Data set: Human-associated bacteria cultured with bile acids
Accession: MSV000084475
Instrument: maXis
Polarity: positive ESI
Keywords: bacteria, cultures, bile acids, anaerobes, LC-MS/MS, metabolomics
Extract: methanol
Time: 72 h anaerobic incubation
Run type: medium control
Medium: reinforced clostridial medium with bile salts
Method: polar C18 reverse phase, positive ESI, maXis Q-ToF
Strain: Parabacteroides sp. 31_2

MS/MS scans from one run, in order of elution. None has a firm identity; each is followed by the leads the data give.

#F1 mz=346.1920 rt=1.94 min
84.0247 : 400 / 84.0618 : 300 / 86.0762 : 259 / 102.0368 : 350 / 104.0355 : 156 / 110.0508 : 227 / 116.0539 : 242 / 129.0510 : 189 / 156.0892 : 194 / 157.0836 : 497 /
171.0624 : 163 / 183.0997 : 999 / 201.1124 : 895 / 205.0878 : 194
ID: No confident formula. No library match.

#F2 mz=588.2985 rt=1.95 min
173.1134 : 116 / 185.0422 : 188 / 187.0947 : 919 / 188.0600 : 171 / 202.0717 : 712 / 257.1149 : 140 C12H13N6O+ / 268.0837 : 205 C13H10N5O2+ / 285.1109 : 999 / 286.1115 : 254 / 303.1200 : 519 /
304.1258 : 183 / 384.1810 : 276 / 402.1892 : 147 / 585.3394 : 126
ID: Ion C24H42N7O10+, likely [M+H]+ of C24H41N7O10; structure open. This scan alone may not settle the call. Confidence 0.87.

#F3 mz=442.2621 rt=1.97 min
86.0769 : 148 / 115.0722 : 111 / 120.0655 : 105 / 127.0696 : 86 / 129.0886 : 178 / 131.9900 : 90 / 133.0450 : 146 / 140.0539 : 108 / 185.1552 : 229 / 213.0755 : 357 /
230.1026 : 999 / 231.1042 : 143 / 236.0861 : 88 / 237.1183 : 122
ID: Fragments with one fitting formula: 120.0655 C4H10NO3+. No confident formula. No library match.

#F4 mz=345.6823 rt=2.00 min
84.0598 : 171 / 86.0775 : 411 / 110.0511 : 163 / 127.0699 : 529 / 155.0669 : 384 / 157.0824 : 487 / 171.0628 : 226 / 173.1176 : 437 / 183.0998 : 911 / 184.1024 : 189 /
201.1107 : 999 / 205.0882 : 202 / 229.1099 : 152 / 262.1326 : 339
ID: No confident formula. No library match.

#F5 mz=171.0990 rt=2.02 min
84.9165 : 49 / 84.9392 : 72 / 85.0227 : 62 / 88.9330 : 45 / 98.0779 : 57 / 98.9802 : 55 / 107.0428 : 54 / 110.0763 : 46 / 114.0734 : 46 / 115.0366 : 999 C3H8NaO3+ /
141.0431 : 82 / 141.9527 : 59 / 142.0473 : 175 / 160.0546 : 41
ID: Tentative composition C7H16NaO3+. Confidence 0.75.
Candidates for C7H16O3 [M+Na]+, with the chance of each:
3-[(2-methylpropan-2-yl)oxy]propane-1,2-diol, CC(C)(C)OCC(O)CO 0.29
2-[(2-methylpropan-2-yl)oxy]propane-1,3-diol, CC(C)(C)OC(CO)CO 0.06
something else 0.65

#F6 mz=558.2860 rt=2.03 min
84.0257 : 240 / 84.0586 : 255 / 86.0775 : 286 / 129.0842 : 291 / 130.0345 : 216 / 143.0719 : 216 / 143.1020 : 242 / 147.0616 : 507 / 171.0629 : 667 / 247.1035 : 209 C8H15N4O5+ /
256.1544 : 281 / 260.1483 : 304 C12H22NO5+ / 417.1803 : 443 / 430.2262 : 999 C13H32N7O9+
ID: Ion C23H40N7O9+, likely [M+H]+ of C23H39N7O9; structure open. This scan alone may not settle the call. Confidence 0.70.

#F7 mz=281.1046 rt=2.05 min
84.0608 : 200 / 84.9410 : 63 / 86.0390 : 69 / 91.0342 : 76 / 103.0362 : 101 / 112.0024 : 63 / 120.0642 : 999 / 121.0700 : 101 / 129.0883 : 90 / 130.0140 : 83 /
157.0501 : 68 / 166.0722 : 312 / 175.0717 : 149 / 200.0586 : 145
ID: Reads as magnesium adduct ion (MgC11H19N3O2S+). Confidence 0.56.

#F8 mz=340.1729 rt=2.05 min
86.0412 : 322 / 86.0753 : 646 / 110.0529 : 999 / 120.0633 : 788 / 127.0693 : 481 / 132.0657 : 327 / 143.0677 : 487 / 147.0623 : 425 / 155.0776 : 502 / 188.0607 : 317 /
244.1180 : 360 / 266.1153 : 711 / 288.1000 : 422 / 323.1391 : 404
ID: Fragments with one fitting formula: 132.0657 C5H10NO3+. No confident formula. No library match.

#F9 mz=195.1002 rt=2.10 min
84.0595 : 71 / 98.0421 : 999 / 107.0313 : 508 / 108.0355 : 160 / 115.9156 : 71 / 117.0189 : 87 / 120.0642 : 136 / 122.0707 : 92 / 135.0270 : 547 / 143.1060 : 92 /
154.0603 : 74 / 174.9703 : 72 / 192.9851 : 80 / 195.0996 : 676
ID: Fragments with one fitting formula: 154.0603 C6H8N3O2+, 122.0707 C6H8N3+. No confident formula. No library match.

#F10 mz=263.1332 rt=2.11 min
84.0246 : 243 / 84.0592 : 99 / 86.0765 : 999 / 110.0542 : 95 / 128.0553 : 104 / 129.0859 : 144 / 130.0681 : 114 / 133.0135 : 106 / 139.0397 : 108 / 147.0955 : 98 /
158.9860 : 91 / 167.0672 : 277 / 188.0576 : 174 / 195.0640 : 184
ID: No confident formula. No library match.

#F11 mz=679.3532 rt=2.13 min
93.0261 : 165 / 110.0529 : 219 / 155.0793 : 234 / 244.1208 : 796 C14H16N2O2+• / 249.0916 : 234 / 266.1207 : 639 / 267.1156 : 180 / 305.1328 : 273 / 323.1387 : 301 / 351.1294 : 242 /
408.2333 : 353 / 436.2226 : 999 / 437.2283 : 175 / 679.3514 : 438 C29H47N10O9+ (precursor)
ID: Tentative composition C29H47N10O9+. This scan alone may not settle the call. Confidence 0.73.
Candidates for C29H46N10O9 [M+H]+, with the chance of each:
CC(C)CC(NC(=O)CNC(=O)C(CCC(N)=O)NC(=O)C(N)Cc1cnc[nH]1)C(=O)N1CCCC1C(=O)NC(CCC(N)=O)C(=O)O 0.22
CC(NC(=O)C(NC(=O)C(Cc1cnc[nH]1)NC(=O)C(N)CCC(N)=O)C(C)C)C(=O)N1CCCC1C(=O)NC(CCC(N)=O)C(=O)O (in silico) 0.05
something else 0.73

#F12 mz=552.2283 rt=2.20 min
86.0398 : 37 / 91.0367 : 95 / 116.0536 : 32 / 136.0594 : 909 / 137.0653 : 59 / 155.0708 : 41 C8H11O3+ / 159.0630 : 175 / 187.0579 : 55 / 203.0906 : 999 C9H15O5+ / 204.0962 : 75 /
262.1235 : 33 / 350.1258 : 28 / 366.1551 : 65 C18H24NO7+ / 549.2732 : 30
ID: Ion C24H34N5O10+, likely [M+H]+ of C24H33N5O10; structure open. This scan alone may not settle the call. Confidence 0.88.
Candidates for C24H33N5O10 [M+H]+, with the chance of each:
CC(NC(=O)C(N)CC(=O)O)C(=O)NC(Cc1ccc(O)cc1)C(=O)N1CCCC1C(=O)NC(CO)C(=O)O 0.44
something else 0.56

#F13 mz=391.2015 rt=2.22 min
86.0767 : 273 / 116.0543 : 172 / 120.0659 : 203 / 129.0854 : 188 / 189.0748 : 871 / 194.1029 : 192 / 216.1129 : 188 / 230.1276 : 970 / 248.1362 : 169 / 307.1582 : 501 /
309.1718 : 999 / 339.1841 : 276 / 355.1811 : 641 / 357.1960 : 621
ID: Neutral losses: 2 H2O to 355.1811. Fragments with one fitting formula: 120.0659 C4H10NO3+. Formula candidates: C16H31N4O5S+ (73% of fragment height). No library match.

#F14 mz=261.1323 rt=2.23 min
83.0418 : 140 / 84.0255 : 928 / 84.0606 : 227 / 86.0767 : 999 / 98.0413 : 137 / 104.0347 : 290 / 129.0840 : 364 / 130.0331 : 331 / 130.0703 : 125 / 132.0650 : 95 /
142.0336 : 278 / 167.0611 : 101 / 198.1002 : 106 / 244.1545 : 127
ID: No confident formula. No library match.

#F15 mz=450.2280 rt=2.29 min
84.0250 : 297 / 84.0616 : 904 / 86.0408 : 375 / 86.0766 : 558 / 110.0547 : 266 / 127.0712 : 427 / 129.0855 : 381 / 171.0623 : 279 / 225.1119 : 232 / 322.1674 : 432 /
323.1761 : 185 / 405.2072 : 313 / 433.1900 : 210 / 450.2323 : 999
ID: Neutral losses: CH3NO to 405.2072. No confident formula. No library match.

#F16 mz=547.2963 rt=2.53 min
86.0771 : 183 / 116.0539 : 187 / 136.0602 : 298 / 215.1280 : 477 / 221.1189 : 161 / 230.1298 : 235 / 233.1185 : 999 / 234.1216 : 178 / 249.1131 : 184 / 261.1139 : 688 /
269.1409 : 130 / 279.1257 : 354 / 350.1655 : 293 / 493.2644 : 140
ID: Neutral losses: 3 H2O to 493.2644. No confident formula. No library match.

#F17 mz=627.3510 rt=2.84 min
86.0769 : 167 / 120.0645 : 179 / 155.0660 : 392 C3H11N2O5+ / 183.1367 : 131 / 217.1205 : 196 C10H13N6+ / 229.1439 : 987 / 230.1021 : 457 C10H16NO5+ / 245.1159 : 221 / 252.1232 : 179 / 286.1677 : 371 /
337.2152 : 217 / 383.2249 : 999 C13H31N6O7+ / 384.2281 : 214 / 530.2957 : 144 C27H40N5O6+
ID: [M+H]+ of C32H46N6O7; a weak lead is Isoleucine, L-prolyl-phenylalanyl-prolylglycyl-prolyl-, CCC(C)C(NC(=O)C1CCCN1C(=O)CNC(=O)C1CCCN1C(=O)C(Cc1ccccc1)NC(=O)C1CCCN1)C(=O)O or something close to it. This scan alone may not settle the call. Confidence 0.55.
Candidates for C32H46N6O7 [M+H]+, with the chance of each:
Isoleucine, L-prolyl-phenylalanyl-prolylglycyl-prolyl-, CCC(C)C(NC(=O)C1CCCN1C(=O)CNC(=O)C1CCCN1C(=O)C(Cc1ccccc1)NC(=O)C1CCCN1)C(=O)O 0.55
something else 0.45

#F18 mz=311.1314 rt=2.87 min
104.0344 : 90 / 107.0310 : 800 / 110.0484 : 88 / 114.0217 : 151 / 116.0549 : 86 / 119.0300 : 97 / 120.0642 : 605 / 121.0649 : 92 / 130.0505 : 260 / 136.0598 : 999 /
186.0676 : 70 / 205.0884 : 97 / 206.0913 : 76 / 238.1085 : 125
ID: Fragments with one fitting formula: 130.0505 C5H8NO3+, 104.0344 C3H6NO3+. No confident formula. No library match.

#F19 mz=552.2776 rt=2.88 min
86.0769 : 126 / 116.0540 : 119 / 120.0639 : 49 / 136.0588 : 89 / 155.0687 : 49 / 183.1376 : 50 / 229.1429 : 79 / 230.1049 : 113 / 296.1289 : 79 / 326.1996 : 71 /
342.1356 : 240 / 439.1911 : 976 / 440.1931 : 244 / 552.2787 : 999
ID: Tentative composition C27H39N5NaO6+. This scan alone may not settle the call.

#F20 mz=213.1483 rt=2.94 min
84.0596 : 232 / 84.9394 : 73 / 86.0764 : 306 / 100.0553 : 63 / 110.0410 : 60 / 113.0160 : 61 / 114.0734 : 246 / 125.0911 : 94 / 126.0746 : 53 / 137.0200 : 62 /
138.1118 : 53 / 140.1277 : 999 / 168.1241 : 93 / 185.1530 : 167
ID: Neutral losses: CO to 185.1530. No confident formula. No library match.

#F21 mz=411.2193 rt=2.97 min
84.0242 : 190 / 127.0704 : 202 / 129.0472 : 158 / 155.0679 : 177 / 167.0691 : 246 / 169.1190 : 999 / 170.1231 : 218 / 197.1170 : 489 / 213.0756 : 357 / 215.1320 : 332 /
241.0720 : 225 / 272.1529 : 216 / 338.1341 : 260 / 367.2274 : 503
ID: Tentative composition C23H28FN4O2+. This scan alone may not settle the call.

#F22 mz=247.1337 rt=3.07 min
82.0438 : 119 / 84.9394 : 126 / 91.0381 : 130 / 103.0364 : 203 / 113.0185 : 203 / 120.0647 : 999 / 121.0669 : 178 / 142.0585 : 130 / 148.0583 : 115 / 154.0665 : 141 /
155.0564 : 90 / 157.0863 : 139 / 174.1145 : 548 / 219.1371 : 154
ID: Fragments with one fitting formula: 91.0381 C3H7O3+. No confident formula. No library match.

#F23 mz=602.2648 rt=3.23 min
86.0400 : 150 / 86.0765 : 609 / 110.0545 : 146 / 129.0834 : 255 / 136.0604 : 160 C4H10NO4+ / 189.0744 : 238 / 195.0734 : 138 / 206.9206 : 155 / 217.1221 : 999 C14H17O2+ / 245.1215 : 553 C12H21O3S+ /
246.1173 : 151 C11H20NO3S+ / 263.1355 : 165 C9H19N4O5+ / 340.1239 : 315 / 420.2174 : 157
ID: Ion C29H40N5O7S+, likely [M+H]+ of C29H39N5O7S; structure open. This scan alone may not settle the call. Confidence 0.88.
Candidates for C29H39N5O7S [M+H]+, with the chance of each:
CSCCC(NC(=O)C1CCC(=O)N1)C(=O)N1CCCC1C(=O)NC(Cc1ccccc1)C(=O)N1CCCC1C(=O)O (in silico) 0.18
something else 0.82

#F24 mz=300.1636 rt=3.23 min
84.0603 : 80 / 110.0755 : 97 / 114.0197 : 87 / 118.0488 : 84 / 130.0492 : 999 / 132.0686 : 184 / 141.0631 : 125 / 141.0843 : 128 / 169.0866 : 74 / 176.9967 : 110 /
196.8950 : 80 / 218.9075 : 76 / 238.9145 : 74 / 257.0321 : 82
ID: Fragments with one fitting formula: 169.0866 C9H13O3+, 130.0492 C5H8NO3+. No confident formula. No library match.

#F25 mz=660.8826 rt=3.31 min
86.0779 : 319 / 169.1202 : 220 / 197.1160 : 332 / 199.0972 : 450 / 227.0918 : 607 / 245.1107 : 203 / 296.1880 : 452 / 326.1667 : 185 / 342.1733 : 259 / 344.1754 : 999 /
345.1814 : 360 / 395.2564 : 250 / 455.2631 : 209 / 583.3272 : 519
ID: No confident formula. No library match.

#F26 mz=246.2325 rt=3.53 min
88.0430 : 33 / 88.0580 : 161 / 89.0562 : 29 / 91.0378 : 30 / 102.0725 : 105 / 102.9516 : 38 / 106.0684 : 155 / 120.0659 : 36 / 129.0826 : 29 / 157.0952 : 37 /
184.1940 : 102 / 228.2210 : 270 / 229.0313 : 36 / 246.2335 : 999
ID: Neutral losses: H2O to 228.2210. No confident formula. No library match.

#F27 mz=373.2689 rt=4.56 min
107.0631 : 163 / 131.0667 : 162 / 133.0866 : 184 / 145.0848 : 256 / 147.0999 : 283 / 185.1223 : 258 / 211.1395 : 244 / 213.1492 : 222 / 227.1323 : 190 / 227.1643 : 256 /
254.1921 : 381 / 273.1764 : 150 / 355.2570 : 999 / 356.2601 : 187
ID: Tentative composition C19H37N2O5+.

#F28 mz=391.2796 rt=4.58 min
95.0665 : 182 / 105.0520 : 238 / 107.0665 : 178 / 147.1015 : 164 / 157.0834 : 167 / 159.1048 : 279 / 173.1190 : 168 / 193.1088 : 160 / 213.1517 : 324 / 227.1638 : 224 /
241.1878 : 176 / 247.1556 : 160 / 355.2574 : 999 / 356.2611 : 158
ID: Neutral losses: 2 H2O to 355.2574. Formula candidates: C19H39N2O6+ (50% of fragment height). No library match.

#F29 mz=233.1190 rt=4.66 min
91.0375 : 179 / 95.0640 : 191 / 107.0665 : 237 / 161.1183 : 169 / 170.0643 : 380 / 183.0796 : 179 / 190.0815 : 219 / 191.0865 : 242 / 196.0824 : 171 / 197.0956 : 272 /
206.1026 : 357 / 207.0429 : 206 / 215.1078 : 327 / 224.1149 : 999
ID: Neutral losses: H2O to 215.1078. No confident formula. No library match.
